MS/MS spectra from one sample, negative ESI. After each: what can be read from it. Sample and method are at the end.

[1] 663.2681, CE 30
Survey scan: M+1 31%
strong (>30%): 161.025 [C9H5O3-] 619.275 [C32H43O12- (loss of CO2)]
medium (5-30%): 173.046
Annotation?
Ion C33H43O14-, likely [M-H]- of C33H44O14; structure open. Estimated probability 0.72. RT 4.6 min.

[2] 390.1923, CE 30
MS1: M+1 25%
strong (>30%): 164.072 [C9H10NO2-]
medium (5-30%): 147.044 [C9H7O2-] 206.084
Identity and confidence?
Ion C21H28NO6-, likely [M-H]- of C21H29NO6; structure open. A better scan would help confirm this. Estimated probability 0.77. RT 4.5 min.

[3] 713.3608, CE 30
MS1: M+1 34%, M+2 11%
strong (>30%): 713.361 [C32H57O17- precursor]
medium (5-30%): 507.281 [C24H43O11-] 695.350 [C32H55O16- (loss of H2O)]
weak (<5%): 205.071 [C8H13O6-] 345.230 567.306 653.343
Best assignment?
Best ion formula, uncertain: C32H57O17-. A better scan would help confirm this. Estimated probability 0.84. RT 4.7 min.

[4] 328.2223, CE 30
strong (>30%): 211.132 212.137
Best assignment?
Composition C18H31O5-; not identified further. What was isolated is the M+1 isotope of that ion. RT 4.5 min.

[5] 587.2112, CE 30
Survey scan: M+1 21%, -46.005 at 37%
strong (>30%): 161.024 [C9H5O3-] 519.224 [C27H35O10- (loss of CHNaO2)]
medium (5-30%): 179.035 [C9H7O4-]
weak (<5%): 170.598
Which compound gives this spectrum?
Best ion formula, uncertain: C28H36NaO12-. This ion alone may not settle the call. Estimated probability 0.71. RT 4.7 min.

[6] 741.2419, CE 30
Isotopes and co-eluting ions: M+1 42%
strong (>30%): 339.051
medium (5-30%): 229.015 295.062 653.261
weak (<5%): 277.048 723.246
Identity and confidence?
Ranked ion formulas (unconfirmed): C38H37N4O12- 0.10. RT 4.5 min.

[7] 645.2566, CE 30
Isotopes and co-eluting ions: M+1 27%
strong (>30%): 161.025 [C9H5O3-] 601.265 [C32H41O11- (loss of CO2)]
Which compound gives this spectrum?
Best ion formula, uncertain: C33H41O13-. Estimated probability 0.67. RT 4.6 min.

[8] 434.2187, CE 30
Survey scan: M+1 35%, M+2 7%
strong (>30%): 164.071 [C9H10NO2-] 206.082 [C11H12NO3-]
medium (5-30%): 147.045 [C9H7O2-] 227.130 374.199 434.218 [C23H32NO7- precursor]
Best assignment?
Ion C23H32NO7-, likely [M-H]- of C23H33NO7; structure open. Estimated probability 0.78. RT 4.5 min.

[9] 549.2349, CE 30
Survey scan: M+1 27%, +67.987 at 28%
strong (>30%): 173.045 [C7H9O5-] 213.150 [C12H21O3-]
medium (5-30%): 161.024 [C9H5O3-] 387.203 [C19H31O8- (loss of C9H6O3)]
What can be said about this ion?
Ion C28H37O11-, likely [M-H]- of C28H38O11; structure open. Estimated probability 0.72. RT 4.4 min.

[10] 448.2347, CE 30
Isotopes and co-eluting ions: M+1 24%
strong (>30%): 164.074 188.072 [C11H10NO2-]
medium (5-30%): 206.082 [C11H12NO3-] 285.670
What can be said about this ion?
Best ion formula, uncertain: C24H34NO7-. Estimated probability 0.77. RT 4.5 min.

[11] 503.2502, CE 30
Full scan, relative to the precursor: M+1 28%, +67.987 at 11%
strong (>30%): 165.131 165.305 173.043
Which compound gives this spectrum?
Best ion formula, uncertain: C24H39O11-. A better scan would help confirm this. Much of the strong signal is not assigned to this ion. RT 4.4 min.

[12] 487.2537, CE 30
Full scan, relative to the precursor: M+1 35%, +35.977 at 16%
strong (>30%): 161.024 [C9H5O3-]
medium (5-30%): 133.029 [C8H5O2-]
Best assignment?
Best ion formula, uncertain: C24H39O10-. Estimated probability 0.60. RT 4.3 min.

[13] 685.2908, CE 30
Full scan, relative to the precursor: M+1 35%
strong (>30%): 530.193 [C29H28N3O7- (loss of C8H13NO2)] 609.270 [C35H37N4O6- (loss of C2H4O3)] 653.262 [C36H37N4O8- (loss of CH4O)]
medium (5-30%): 531.200
Best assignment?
Ion C37H41N4O9-, likely [M-H]- of C37H42N4O9; structure open. Class: Tetrapyrroles and derivatives. A better scan would help confirm this. Estimated probability 0.80. RT 4.5 min.
Candidates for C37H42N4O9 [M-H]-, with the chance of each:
C=CC1=C(C)C(Cc2[nH]c(C3c4[nH]c(Cc5[nH]c(C=O)c(C)c5CCOC(C)=O)c(C)c4C(=O)C3C(=O)OC)c(CCC(=O)O)c2C)NC1=O (in silico), p=14%
something else, p=86%

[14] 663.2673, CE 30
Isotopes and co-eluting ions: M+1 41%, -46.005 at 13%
strong (>30%): 161.024 [C9H5O3-] 619.277 [C32H43O12- (loss of CO2)]
medium (5-30%): 173.046 [C7H9O5-] 179.035 [C9H7O4-] 327.217 [C18H31O5-] 501.273 577.268
weak (<5%): 135.045 [C8H7O2-]
Which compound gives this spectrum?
Best ion formula, uncertain: C33H43O14-. Estimated probability 0.80. RT 4.4 min.

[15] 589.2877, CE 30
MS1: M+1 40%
strong (>30%): 289.182 [C18H25O3-] 307.192 [C18H27O4-]
medium (5-30%): 501.303
Which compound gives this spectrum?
Best ion formula, uncertain: C28H45O13-. Estimated probability 0.81. RT 4.8 min.

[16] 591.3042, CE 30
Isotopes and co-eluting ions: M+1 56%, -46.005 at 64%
strong (>30%): 161.025 [C9H5O3-] 197.119 253.093 [C9H17O8-] 309.207 [C18H29O4-]
medium (5-30%): 211.135 291.196 [C18H27O3-]
What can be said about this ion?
Best ion formula, uncertain: C28H47O13-. A better scan would help confirm this. Estimated probability 0.80. RT 4.8 min.

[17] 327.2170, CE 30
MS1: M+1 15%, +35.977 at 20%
strong (>30%): 171.102 [C9H15O3- (loss of C9H16O2)] 211.134 [C12H19O3- (loss of C6H12O2)] 229.143 [C12H21O4- (loss of C6H10O)]
Annotation?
A weak lead: FA 18:2;O3, C18H32O5, [M-H]-. Estimated probability 0.55. RT 4.5 min.

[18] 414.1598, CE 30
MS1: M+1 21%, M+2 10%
strong (>30%): 164.072 [C9H10NO2-] 334.203 [C19H28NO4- (loss of SO3)]
medium (5-30%): 147.044 [C9H7O2-] 168.141 186.149 [C10H20NO2-]
Which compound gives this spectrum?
Ion C19H28NO7S-, likely [M-H]- of C19H29NO7S; structure open. Class: Carboxylic acids and derivatives. Estimated probability 0.89. RT 4.4 min.
Candidates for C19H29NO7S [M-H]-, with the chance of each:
O=C(CCCCCCCCCOS(=O)(=O)O)NC(Cc1ccccc1)C(=O)O (in silico), p=14%
something else, p=86%

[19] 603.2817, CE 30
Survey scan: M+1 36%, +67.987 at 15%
strong (>30%): 161.024 [C9H5O3-] 603.283 [C32H43O11- precursor]
medium (5-30%): 133.028 135.045 [C8H7O2-] 179.035 [C9H7O4-]
Which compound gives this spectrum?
Best ion formula, uncertain: C32H43O11-. Estimated probability 0.68. RT 4.6 min.

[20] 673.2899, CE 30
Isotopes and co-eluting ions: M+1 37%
strong (>30%): 518.194 565.247 [C33H33N4O5- (loss of C3H8O4)] 609.235 [C34H33N4O7- (loss of C2H8O2)]
medium (5-30%): 313.118 [C17H17N2O4-] 474.204 [C27H28N3O5- (loss of C9H13NO4)] 503.176 [C23H27N4O9- (loss of C13H14)] 504.181 519.572 536.207 [C33H30NO6- (loss of C3H11N3O3)] 548.131 550.219 [C29H32N3O8- (loss of C7H9NO)] 641.261 [C35H37N4O8- (loss of CH4O)]
What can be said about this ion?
Ion C36H41N4O9-, likely [M-H]- of C36H42N4O9; structure open. Class: Tetrapyrroles and derivatives. Estimated probability 0.87. RT 4.3 min.

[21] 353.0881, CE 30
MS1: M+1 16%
strong (>30%): 191.056 [C7H11O6- quinate]
medium (5-30%): 108.019 135.045 [C8H7O2- (*C=Cc1ccc(O)c(O)c1)] 173.045 [C7H9O5- (*C1CC(O)(C(=O)O)CC(O)C1O)]
Best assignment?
Likely Chlorogenic Acid, O=C(C=Cc1ccc(O)c(O)c1)OC1CC(O)(C(=O)O)CC(O)C1O (C16H18O9, [M-H]-). Class: Organooxygen compounds. Estimated probability 0.88. RT 4.4 min.
Candidates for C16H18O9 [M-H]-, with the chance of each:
Chlorogenic Acid, O=C(C=Cc1ccc(O)c(O)c1)OC1CC(O)(C(=O)O)CC(O)C1O, p=88%
something else, p=12%

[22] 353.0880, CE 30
strong (>30%): 191.056 [C7H11O6- (loss of C9H6O3)]
medium (5-30%): 134.035
What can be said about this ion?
Likely Chlorogenic Acid, O=C(C=Cc1ccc(O)c(O)c1)OC1CC(O)(C(=O)O)CC(O)C1O or a close isomer (C16H18O9, [M-H]-). Estimated probability 0.77. RT 4.8 min.

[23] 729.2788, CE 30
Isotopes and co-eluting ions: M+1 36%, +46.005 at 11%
strong (>30%): 530.193 [C29H28N3O7- (loss of C9H13NO4)] 531.203 562.220 [C30H32N3O8- (loss of C8H9NO3)] 609.276 653.267
medium (5-30%): 122.061 [C7H8NO-] 402.189 426.182 [C26H24N3O3-] 486.209 [C21H32N3O10-] 549.252 593.243 685.292
Annotation?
Ion C38H41N4O11-, likely [M-H]- of C38H42N4O11; structure open. Estimated probability 0.81. RT 4.5 min.
Candidates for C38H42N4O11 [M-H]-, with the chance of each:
C=CC1=C(C)C(Cc2[nH]c(C3c4[nH]c(Cc5[nH]c(C=O)c(C)c5CCOC(=O)CC(=O)O)c(C)c4C(=O)C3C(=O)OC)c(CCC(=O)O)c2C)NC1=O (in silico), p=17%
something else, p=83%

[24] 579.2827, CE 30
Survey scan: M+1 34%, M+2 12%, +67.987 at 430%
strong (>30%): 161.024 [C9H5O3-] 579.281 [C30H43O11- precursor]
medium (5-30%): 164.071 206.083
Best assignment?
Best ion formula, uncertain: C30H43O11-. This ion alone may not settle the call. Estimated probability 0.67. RT 4.6 min.

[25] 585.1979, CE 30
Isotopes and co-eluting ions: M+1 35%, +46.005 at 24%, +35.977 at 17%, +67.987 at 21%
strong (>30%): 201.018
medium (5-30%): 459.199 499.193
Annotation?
Composition C28H34NaO12-; not identified further. This ion alone may not settle the call. RT 4.6 min.

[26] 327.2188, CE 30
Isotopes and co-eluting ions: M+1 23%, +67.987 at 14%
strong (>30%): 183.140 197.118 [C11H17O3- (loss of C7H14O2)] 211.134 [C12H19O3- (loss of C6H12O2)]
What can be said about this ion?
Ion C18H31O5-, likely [M-H]- of C18H32O5; structure open. Estimated probability 0.88. RT 4.6 min.

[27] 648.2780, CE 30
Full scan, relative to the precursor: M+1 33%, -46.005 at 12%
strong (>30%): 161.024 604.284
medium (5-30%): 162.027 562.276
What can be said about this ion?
Best ion formula, uncertain: C33H43O13-. What was isolated is the M+1 isotope of that ion. RT 4.8 min.

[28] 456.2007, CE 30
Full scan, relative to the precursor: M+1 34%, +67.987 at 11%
strong (>30%): 164.074 206.083 [C11H12NO3-] 228.063 [C11H11NNaO3-]
medium (5-30%): 147.045 [C9H7O2-] 163.928 374.197 [C21H28NO5- (loss of C2H3NaO2)]
What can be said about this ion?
Ion C23H31NNaO7-, likely [M+Na-2H]- of C23H33NO7; structure open. Class: Carboxylic acids and derivatives. This ion alone may not settle the call. Estimated probability 0.72. RT 4.4 min.

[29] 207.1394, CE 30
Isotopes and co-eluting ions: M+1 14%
strong (>30%): 207.140 [C13H19O2- precursor]
medium (5-30%): 152.085 [C9H12O2-•] 191.107 [C12H15O2- (loss of CH4)]
Identity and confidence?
Best ion formula, uncertain: C13H19O2-. Estimated probability 0.82. RT 4.8 min.
Candidates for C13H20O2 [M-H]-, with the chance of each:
CC(C)=CCC1=C(O)CC(C)(C)CC1=O (in silico), p=4%
2,2,7,7-tetramethyl-3,4,6,8-tetrahydrochromen-5-one, CC1(C)CC(=O)C2=C(C1)OC(C)(C)CC2, p=3%
5,5-dimethyl-4-(3-methylbut-2-enyl)cyclohexane-1,3-dione, CC(C)=CCC1C(=O)CC(=O)CC1(C)C, p=3%
something else, p=90%

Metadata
Species: Ipomoea batatas
MS platform: Shimadzu LCMS-9030
Sample metadata: material: leaves; extract: 80% methanol; method: reversed-phase C18, negative mode, Shimadzu LCMS-9030 qTOF; strain: Blesbok; chromatography: Reversed phase; Shim pack Velox C18 (100 x 2.1 mm, 2.7 um); number: 2
Dataset: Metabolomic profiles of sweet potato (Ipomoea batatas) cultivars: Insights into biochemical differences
